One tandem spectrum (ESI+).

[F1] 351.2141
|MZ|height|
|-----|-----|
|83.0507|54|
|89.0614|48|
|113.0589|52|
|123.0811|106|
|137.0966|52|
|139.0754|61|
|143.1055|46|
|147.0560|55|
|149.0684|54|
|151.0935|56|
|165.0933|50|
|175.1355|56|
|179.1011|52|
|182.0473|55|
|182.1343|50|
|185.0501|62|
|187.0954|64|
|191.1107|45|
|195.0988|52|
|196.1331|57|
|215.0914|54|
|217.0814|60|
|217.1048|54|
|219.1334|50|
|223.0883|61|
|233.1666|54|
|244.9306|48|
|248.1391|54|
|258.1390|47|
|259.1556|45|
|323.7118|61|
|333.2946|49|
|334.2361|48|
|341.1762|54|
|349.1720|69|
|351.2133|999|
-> Best ion formula, uncertain: C18H32NaO5+. This ion alone may not settle the call. Retention 4.5 min.

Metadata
Sample origin: Homo sapiens
Instrument: maXis
Preparation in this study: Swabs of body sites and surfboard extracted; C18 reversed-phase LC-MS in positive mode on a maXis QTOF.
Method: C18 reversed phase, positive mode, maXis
Material: skin swab: Mouth
Dataset: Surferbiome Ireland
Tags: surfer, american gut
Repository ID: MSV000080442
